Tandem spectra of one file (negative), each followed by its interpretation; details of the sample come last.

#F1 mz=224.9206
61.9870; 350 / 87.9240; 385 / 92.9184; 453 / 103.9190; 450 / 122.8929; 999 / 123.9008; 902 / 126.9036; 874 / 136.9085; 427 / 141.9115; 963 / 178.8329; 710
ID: Likely inorganic or metal-containing ion. The spectrum may be mixed. Eluted at 1.6 min. CE 40.

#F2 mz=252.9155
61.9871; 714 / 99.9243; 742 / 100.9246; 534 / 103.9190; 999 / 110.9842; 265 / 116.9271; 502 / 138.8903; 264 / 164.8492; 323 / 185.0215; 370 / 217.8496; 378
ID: Likely inorganic or metal-containing ion. The spectrum may be mixed. Eluted at 1.6 min. CE 40.

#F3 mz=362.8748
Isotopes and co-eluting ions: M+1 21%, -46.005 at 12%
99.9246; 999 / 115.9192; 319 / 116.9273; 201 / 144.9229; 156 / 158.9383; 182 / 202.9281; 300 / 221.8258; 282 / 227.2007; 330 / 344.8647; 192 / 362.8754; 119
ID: Likely inorganic or metal-containing ion. Eluted at 1.6 min. CE 40.

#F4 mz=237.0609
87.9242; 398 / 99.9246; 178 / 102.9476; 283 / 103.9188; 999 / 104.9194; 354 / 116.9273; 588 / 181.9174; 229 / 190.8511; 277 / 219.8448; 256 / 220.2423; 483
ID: Likely inorganic or metal-containing ion. The spectrum may be mixed. Eluted at 1.6 min. CE 40.

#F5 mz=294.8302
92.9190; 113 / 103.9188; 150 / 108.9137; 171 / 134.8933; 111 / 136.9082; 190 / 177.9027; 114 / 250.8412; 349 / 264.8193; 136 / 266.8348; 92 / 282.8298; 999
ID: Likely inorganic or metal-containing ion. The spectrum may be mixed. Eluted at 1.6 min. CE 40.

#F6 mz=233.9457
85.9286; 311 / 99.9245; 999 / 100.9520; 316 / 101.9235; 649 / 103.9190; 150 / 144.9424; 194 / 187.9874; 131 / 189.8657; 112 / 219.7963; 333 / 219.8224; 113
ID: Likely inorganic or metal-containing ion. The spectrum may be mixed. Eluted at 1.6 min. CE 40.

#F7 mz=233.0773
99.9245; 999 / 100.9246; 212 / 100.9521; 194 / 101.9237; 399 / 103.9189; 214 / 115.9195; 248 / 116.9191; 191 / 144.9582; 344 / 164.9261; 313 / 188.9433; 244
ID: Best ion formula, uncertain: C8H13N2O6-. A better scan would help confirm this. Some main peaks are unassigned, so the spectrum may be mixed. The spectrum may be mixed. Eluted at 1.6 min. CE 40.

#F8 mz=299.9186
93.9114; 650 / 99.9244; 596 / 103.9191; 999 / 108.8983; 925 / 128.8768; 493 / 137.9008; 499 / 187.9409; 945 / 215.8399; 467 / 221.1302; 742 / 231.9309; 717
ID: Likely inorganic or metal-containing ion. The spectrum may be mixed. Eluted at 1.6 min. CE 40.

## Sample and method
Species: Edwardsiella tarda
Mass spectrometer: Agilent 6470A
Sample metadata: material: Bacterial cells; treatment: control (no arginine); time: 5 h; strain: ATCC 15947; medium: M9 minimal medium; chromatography: Normal phase; Agilent ZORBAX Eclipse Plus C18 (100 x 2.1 mm, 3.5 µm)
Title: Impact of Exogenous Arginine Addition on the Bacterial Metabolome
